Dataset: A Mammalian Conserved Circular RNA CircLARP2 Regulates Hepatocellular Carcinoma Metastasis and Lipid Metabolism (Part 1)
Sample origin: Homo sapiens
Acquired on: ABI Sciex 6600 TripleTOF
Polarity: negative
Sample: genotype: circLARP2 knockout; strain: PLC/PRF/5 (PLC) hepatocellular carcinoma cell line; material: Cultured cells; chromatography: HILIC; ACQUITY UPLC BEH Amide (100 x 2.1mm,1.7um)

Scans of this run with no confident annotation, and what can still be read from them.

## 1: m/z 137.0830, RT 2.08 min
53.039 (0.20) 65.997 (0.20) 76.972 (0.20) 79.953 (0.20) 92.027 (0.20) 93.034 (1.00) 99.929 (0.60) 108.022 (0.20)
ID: Likely formula C6H10N4 ([M-H]-, ion C6H9N4-). This scan alone may not settle the call. Estimated probability 0.74. The spectrum may be mixed.
Possible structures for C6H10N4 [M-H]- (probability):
- Pentetrazol, C1CCc2nnnn2CC1 (0.29)
- other (0.71)
Peak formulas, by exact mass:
- 92.027 C4H2N3- loss of C2H7N
- 53.039 C4H5- loss of C2H4N4

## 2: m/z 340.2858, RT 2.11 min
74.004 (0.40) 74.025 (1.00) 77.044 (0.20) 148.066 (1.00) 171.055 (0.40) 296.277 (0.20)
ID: [M-H]- of C20H39NO3; probably N-octadecanoyl-glycine, CCCCCCCCCCCCCCCCCC(=O)NCC(=O)O or a near isomer. Some main peaks are unassigned, so the spectrum may be mixed.

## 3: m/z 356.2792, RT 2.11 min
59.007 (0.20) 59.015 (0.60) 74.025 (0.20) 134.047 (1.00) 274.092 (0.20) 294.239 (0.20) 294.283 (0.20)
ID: Ion formula probably C20H38NO4-. This ion alone may not settle the call. Estimated probability 0.61. The spectrum may be mixed.
Peak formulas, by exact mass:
- 294.283 C19H36NO- loss of CH2O3
- 134.047 C4H8NO4-
- 74.025 C2H4NO2-
- 59.015 C2H3O2-

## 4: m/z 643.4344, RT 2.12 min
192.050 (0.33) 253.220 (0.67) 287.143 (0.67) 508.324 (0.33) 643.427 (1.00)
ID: Likely the lipid PA 32:2 (C35H65O8P, [M-H]-). Estimated probability 0.81.
Peak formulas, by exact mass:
- 643.427 C35H64O8P- precursor
- 253.220 C16H29O2-

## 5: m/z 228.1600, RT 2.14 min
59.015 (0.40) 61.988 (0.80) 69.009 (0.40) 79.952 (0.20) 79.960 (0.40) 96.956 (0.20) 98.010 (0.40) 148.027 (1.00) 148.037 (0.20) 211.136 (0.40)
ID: By mass alone: 59.015 C2H3O2-. No formula scored well. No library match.

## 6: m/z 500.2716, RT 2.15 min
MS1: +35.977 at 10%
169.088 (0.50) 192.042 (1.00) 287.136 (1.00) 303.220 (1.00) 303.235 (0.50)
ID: A weak lead: LPE 18:1, C23H46NO7P, [M+Na-2H]-. This ion alone may not settle the call. Estimated probability 0.51.
Peak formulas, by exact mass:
- 303.235 C20H31O2- loss of C3H13NNaO5P
- 169.088 C9H13O3-

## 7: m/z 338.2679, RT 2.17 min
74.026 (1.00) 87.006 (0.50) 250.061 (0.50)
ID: A weak lead: FA 18:1 amide of glycine, C20H37NO3, [M-H]-. This scan alone may not settle the call. Estimated probability 0.69. The spectrum may be mixed.
Peak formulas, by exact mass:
- 74.026 C2H4NO2-

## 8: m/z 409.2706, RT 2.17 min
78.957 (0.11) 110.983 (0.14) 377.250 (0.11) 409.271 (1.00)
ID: Ion formula probably C20H42O6P-. This scan alone may not settle the call.

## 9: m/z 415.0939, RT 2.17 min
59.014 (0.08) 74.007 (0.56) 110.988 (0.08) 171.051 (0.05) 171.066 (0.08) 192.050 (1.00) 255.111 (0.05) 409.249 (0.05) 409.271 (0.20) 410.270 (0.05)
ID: By mass alone: 59.014 C2H3O2-. Tentative formulas, best first: C18H18F3N2O4S- (72% of fragment height). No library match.

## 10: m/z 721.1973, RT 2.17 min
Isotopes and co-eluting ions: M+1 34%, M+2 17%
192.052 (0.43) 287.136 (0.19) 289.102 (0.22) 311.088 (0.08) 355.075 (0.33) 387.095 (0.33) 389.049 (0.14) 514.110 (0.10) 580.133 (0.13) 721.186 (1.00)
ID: Ion formula probably C30H34BrN12O5-. This scan alone may not settle the call. Estimated probability 0.84.
Possible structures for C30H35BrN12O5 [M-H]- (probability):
- Brostallicin, C=C(Br)C(=O)Nc1cc(C(=O)Nc2cc(C(=O)Nc3cc(C(=O)Nc4cc(C(=O)NCCNC(=N)N)n(C)c4)n(C)c3)n(C)c2)n(C)c1 (0.18)
- other (0.82)
Peak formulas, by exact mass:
- 192.052 C7H6N5O2-

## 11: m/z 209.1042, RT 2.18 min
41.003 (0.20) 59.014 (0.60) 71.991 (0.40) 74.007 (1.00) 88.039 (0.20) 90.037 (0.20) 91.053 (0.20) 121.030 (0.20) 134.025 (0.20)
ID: By mass alone: 88.039 C3H6NO2-, 59.014 C2H3O2-. No formula scored well. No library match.

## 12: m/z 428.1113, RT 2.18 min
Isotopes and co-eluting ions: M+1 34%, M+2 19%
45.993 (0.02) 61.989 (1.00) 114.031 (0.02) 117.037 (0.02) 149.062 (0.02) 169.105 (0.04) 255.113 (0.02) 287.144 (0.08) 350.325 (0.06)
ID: Tentative formulas, best first: C21H22N3O3S2- (90% of fragment height). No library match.

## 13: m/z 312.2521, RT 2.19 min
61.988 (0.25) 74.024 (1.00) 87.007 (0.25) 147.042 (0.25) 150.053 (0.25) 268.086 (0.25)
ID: Ion formula probably C18H34NO3-. Estimated probability 0.69.
Peak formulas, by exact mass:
- 87.007 C3H3O3-
- 74.024 C2H4NO2-

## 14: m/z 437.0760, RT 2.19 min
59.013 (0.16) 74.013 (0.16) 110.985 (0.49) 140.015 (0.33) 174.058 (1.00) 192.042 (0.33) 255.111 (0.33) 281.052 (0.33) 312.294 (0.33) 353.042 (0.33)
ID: By mass alone: 59.013 C2H3O2-. No formula scored well. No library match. The spectrum may be mixed.

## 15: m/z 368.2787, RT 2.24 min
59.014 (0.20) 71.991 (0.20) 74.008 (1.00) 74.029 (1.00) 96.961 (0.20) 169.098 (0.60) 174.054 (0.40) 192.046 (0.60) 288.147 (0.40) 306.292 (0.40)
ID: Ion formula probably C21H38NO4-. This scan alone may not settle the call. Some main peaks are unassigned, so the spectrum may be mixed. The spectrum may be mixed.

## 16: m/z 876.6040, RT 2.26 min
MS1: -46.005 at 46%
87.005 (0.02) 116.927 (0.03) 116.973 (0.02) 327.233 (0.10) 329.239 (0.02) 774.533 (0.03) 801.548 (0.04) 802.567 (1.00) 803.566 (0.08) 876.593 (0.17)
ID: Ion formula probably C46H87NO12P-. This ion alone may not settle the call.

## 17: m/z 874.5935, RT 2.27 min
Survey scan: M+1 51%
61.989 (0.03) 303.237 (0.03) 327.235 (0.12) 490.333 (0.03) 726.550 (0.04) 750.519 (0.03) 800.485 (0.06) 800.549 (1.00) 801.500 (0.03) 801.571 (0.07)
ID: Ion formula probably C50H85NO9P-. Some main peaks are unassigned, so the spectrum may be mixed.

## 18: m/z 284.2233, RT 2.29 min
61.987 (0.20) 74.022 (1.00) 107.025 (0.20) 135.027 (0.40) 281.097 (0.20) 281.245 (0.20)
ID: Ion formula probably C16H30NO3-. Some main peaks are unassigned, so the spectrum may be mixed.

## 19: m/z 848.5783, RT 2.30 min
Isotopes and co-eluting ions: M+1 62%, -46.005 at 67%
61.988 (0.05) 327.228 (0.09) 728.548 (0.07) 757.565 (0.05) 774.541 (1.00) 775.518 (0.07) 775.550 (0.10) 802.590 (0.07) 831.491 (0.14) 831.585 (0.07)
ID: Ion formula probably C48H83NO9P-. This scan alone may not settle the call. Estimated probability 0.76.
Peak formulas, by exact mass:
- 774.541 C45H77NO7P- loss of C3H6O2

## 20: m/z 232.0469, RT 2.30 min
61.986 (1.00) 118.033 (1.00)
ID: Ion formula probably C9H6N5O3-. This scan alone may not settle the call. Some main peaks are unassigned, so the spectrum may be mixed.

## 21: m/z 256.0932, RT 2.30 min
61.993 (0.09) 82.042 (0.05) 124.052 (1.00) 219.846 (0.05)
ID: Likely formula C10H15N3O5 ([M-H]-, ion C10H14N3O5-). This scan alone may not settle the call. Estimated probability 0.70.
Peak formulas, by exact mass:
- 124.052 C5H6N3O- loss of C5H8O4
- 82.042 C3H4N3- loss of C7H10O5

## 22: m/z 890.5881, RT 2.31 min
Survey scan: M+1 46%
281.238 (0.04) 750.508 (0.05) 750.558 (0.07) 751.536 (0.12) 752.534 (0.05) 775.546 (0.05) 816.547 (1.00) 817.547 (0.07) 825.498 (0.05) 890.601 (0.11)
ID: Likely the lipid PC 40:7 (C48H82NO8P, [M+CH3COO]-). Estimated probability 0.75.
Peak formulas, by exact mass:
- 890.601 C50H85NO10P- precursor
- 816.547 C47H79NO8P- loss of C3H6O2

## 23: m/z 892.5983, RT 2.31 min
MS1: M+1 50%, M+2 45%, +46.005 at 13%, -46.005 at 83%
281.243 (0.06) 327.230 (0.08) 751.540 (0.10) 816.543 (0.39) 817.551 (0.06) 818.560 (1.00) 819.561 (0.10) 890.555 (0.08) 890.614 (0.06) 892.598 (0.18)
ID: Ion formula probably C50H85NO10P-. The selected precursor is its M+2 isotope peak.

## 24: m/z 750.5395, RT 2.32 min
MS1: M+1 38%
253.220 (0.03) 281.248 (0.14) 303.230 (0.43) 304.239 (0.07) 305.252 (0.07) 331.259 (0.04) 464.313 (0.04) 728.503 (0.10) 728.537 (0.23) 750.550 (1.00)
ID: Likely formula C43H78NO7P ([M-H]-, ion C43H77NO7P-). Estimated probability 0.82.
Peak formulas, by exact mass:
- 750.550 C43H77NO7P- precursor
- 464.313 C23H47NO6P-
- 303.230 C20H31O2-
- 281.248 C18H33O2-

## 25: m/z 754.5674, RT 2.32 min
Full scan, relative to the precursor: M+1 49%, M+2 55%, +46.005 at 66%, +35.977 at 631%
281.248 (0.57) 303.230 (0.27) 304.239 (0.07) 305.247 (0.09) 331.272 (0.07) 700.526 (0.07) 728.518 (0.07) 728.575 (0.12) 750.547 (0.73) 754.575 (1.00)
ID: Ion formula probably C43H81NO7P-. The call may need more than this one scan. Estimated probability 0.69.
Peak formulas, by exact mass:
- 754.575 C43H81NO7P- precursor
- 700.526 C39H75NO7P- loss of C4H6
- 305.247 C20H33O2-
- 303.230 C20H31O2-
- 281.248 C18H33O2-

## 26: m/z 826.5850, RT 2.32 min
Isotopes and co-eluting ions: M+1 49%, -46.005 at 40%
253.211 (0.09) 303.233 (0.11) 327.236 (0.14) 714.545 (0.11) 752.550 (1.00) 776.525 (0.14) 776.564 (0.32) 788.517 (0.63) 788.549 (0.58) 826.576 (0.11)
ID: Ion formula probably C46H83NO9P-. The selected precursor is its M+2 isotope peak.

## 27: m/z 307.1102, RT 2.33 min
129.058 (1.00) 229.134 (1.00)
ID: [M-H]- of C15H20N2O3S; best candidate, uncertain: benzylpenilloic acid, CC1(C)SC(CNC(=O)Cc2ccccc2)NC1C(=O)O. This scan alone may not settle the call. Estimated probability 0.59.
Possible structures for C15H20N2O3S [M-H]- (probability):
- benzylpenilloic acid, CC1(C)SC(CNC(=O)Cc2ccccc2)NC1C(=O)O (0.59)
- CC1(C)CNC(C(NC(=O)Cc2ccccc2)C(=O)O)S1 (0.03)
- other (0.38)
Peak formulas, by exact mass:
- 229.134 C14H17N2O- loss of CH2O2S

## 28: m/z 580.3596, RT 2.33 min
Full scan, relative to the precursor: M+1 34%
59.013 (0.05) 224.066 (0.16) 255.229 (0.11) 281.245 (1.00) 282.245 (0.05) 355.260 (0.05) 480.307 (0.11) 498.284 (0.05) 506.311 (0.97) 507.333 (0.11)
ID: Ion formula probably C28H55NO9P-. Some main peaks are unassigned, so the spectrum may be mixed.

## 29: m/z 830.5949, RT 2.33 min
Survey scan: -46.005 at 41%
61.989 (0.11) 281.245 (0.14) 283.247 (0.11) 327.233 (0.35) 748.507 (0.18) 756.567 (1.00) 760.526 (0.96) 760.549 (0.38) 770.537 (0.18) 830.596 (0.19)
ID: The ion is C45H85NO10P-. This scan alone may not settle the call. Estimated probability 0.96.
Peak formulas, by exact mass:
- 830.596 C45H85NO10P- precursor
- 770.537 C42H77NO9P- loss of C3H8O
- 760.549 C41H79NO9P- loss of C4H6O
- 760.526 C44H75NO7P- loss of CH10O3
- 748.507 C39H75NO10P- loss of C6H10

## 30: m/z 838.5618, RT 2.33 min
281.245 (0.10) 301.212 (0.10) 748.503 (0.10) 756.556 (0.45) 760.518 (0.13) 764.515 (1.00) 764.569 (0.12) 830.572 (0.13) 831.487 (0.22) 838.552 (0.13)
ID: Ion formula probably C44H82NNaO10P-. This ion alone may not settle the call. Estimated probability 0.86.
Peak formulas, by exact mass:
- 838.552 C44H82NNaO10P- precursor
- 301.212 C18H30NaO2-
- 281.245 C16H34NaO2-

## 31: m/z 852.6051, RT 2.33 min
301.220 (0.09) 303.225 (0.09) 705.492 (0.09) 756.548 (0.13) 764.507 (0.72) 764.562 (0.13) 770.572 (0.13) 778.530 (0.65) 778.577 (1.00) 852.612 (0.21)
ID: A weak lead: PC O-38:6, C46H82NO7P, [M+CH3COO]-. The selected precursor is its M+2 isotope peak. Estimated probability 0.64.

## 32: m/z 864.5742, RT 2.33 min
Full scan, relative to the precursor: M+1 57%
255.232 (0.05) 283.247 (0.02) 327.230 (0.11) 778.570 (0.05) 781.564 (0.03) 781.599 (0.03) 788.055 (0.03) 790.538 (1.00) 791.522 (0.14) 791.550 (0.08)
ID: Likely the lipid PC 38:6 (C46H80NO8P, [M+CH3COO]-). Estimated probability 0.78.
Peak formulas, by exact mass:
- 791.522 C45H76O9P- loss of C3H7NO
- 778.570 C45H81NO7P- loss of C3H2O3
- 255.232 C16H31O2-

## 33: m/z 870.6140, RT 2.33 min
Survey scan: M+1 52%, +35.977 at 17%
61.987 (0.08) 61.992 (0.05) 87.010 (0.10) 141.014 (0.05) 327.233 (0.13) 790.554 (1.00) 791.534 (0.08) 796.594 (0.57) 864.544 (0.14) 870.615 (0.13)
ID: A weak lead: PC 38:3, C46H86NO8P, [M+CH3COO]-. This scan alone may not settle the call. Estimated probability 0.69.
Peak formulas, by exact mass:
- 870.615 C48H89NO10P- precursor
- 790.554 C42H81NO10P- loss of C6H8
- 87.010 C3H3O3-

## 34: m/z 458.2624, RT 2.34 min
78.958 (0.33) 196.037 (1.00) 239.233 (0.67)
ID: Likely the lipid LPE O-16:1 (C21H44NO6P, [M+Na-2H]-). This ion alone may not settle the call. Estimated probability 0.77.
Peak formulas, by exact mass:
- 78.958 O3P-
